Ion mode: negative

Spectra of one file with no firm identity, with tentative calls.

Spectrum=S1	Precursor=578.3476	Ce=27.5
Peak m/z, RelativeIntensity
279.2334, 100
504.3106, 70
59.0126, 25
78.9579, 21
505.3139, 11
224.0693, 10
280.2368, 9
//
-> A weak lead: LPC 18:2, C26H50NO7P, [M+CH3COO]-.
Peaks:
- 504.3106: C25H47NO7P- (C3H6O2 lost)
- 279.2334: C18H31O2-
- 224.0693: C7H15NO5P-

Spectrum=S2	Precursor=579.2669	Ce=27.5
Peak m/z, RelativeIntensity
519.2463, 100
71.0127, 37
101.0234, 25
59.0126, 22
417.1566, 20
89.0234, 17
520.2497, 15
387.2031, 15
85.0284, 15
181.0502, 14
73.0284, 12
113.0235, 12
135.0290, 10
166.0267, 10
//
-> Mass differences fit C2H4O2 to 519.2463. Candidate ion formulas, none certain: C27H39N4O10- (score 0.12, explains 86%). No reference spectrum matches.

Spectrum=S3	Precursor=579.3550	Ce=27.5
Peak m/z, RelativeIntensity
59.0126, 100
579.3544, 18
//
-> Candidate ion formulas, none certain: C33H47N4O5- (score 0.16, explains 87%). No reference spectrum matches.

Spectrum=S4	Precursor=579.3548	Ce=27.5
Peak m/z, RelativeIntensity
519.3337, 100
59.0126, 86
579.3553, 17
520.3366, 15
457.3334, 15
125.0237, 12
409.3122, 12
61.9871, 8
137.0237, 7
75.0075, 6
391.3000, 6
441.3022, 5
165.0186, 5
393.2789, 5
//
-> Mass differences fit C2H4O2 to 519.3337. Candidate ion formulas, none certain: C33H47N4O5- (score 0.19, explains 84%). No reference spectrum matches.

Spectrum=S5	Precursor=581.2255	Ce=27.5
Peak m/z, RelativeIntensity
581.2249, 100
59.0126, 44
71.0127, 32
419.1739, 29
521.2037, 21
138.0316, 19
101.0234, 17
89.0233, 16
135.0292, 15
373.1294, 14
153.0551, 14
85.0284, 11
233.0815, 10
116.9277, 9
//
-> The ion is C28H37O13-.

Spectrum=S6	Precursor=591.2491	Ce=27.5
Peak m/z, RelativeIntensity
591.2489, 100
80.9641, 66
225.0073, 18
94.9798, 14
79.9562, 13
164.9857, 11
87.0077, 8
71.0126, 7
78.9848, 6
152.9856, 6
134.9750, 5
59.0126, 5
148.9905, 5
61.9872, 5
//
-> Ion C27H43O12S-, likely [M-H]- of C27H44O12S; structure open.

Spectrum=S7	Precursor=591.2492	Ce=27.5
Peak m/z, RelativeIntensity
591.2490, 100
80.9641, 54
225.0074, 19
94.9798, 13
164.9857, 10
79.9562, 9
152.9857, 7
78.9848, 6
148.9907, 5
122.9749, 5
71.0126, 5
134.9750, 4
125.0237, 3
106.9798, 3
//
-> Ion C27H43O12S-, likely [M-H]- of C27H44O12S; structure open.

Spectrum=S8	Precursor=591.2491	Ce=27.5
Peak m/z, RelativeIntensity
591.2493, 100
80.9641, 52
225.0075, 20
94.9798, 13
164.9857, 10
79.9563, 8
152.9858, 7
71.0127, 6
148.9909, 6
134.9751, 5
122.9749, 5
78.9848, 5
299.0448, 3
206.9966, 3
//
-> Ion C27H43O12S-, likely [M-H]- of C27H44O12S; structure open.
